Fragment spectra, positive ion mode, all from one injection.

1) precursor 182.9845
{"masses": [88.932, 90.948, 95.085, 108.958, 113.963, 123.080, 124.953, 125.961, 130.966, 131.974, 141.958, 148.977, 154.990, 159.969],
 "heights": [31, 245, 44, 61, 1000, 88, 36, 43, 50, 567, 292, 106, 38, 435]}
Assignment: Likely inorganic or metal-containing ion. Confidence 0.80. Retention 5.6 min.

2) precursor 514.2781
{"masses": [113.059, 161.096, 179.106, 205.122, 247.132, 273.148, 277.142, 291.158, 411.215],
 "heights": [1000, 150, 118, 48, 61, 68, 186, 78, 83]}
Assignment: C29H40NO7+; most likely C29H36O7 as [M+NH4]+. No structure assigned. Class: Benzene and substituted derivatives. Confidence 0.99. Retention 5.6 min.
Candidates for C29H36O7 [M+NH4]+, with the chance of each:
- C=C(C)C(=O)OCCOCCOc1ccc(C(C)(C)c2ccc(OCCOC(=O)C(=C)C)cc2)cc1 (0.19)
- none of these (0.81)

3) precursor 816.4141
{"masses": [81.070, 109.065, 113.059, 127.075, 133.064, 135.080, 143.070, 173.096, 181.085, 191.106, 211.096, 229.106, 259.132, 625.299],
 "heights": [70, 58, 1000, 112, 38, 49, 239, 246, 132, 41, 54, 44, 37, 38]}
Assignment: Ion formula probably C43H62NO14+. Confidence 0.53. Retention 5.6 min.

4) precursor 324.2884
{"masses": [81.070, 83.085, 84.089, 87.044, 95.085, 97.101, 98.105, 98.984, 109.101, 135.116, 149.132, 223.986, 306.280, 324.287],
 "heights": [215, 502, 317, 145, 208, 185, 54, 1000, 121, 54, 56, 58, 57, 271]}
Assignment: Ion formula C20H38NO2+; adduct and structure open. Confidence 0.99. Retention 5.7 min.

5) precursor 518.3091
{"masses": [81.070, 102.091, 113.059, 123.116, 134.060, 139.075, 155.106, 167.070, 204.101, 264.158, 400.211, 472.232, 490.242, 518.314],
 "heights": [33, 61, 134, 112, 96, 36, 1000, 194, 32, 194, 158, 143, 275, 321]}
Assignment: Fragments with one fitting formula: 155.106 C9H15O2+, 123.116 C9H15+, 102.091 C5H12NO+. Formula candidates: C29H44NO7+ (score 0.52, explains 77%). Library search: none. Retention 5.7 min.

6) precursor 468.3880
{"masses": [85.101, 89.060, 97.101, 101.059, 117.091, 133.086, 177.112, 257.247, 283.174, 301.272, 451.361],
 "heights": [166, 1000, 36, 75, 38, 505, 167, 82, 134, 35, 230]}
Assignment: Losses from the precursor: NH3 to 451.361. C24H54NO7+; most likely C24H50O7 as [M+NH4]+. No structure assigned. Class: Organooxygen compounds. Confidence 0.81. Retention 5.8 min.
Candidates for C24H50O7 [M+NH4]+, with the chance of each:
- Hexaethylene glycol monododecyl ether, CCCCCCCCCCCCOCCOCCOCCOCCOCCOCCO (0.38)
- CCCCCCCCCCC(C)OCCOCCOCCOCCOCCOCCO (in silico) (0.05)
- none of these (0.57)

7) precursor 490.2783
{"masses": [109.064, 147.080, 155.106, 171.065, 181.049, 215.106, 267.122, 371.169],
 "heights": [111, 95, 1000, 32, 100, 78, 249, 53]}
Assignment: C27H40NO7+; most likely C27H36O7 as [M+NH4]+. No structure assigned. Confidence 0.86. Retention 5.8 min.

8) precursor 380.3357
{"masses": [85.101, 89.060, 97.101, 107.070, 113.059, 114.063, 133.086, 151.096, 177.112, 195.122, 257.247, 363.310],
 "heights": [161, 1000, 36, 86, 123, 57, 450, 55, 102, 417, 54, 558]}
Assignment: Losses from the precursor: NH3 to 363.310. [M+NH4]+ of C20H42O5; probably 3,6,9,12-Tetraoxatetracosan-1-ol, CCCCCCCCCCCCOCCOCCOCCOCCO or a near isomer. Class: Organooxygen compounds. Confidence 0.83. Retention 5.8 min.
Candidates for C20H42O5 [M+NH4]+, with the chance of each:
- 3,6,9,12-Tetraoxatetracosan-1-ol, CCCCCCCCCCCCOCCOCCOCCOCCO (0.83)
- 2-[2-[2-[2-(3-methylundecoxy)ethoxy]ethoxy]ethoxy]ethanol, CCCCCCCCC(C)CCOCCOCCOCCOCCO (0.06)
- none of these (0.11)

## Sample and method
Source: Homo sapiens
Acquired on: Q Exactive
Sample: clinical group: no disease reported; material: tooth powder; method: C18 reverse phase, ESI positive, Q Exactive; extract: methanol-water (1:1)
Dataset: phase2 1000 teeth
Tags: Teeth, Stains
MassIVE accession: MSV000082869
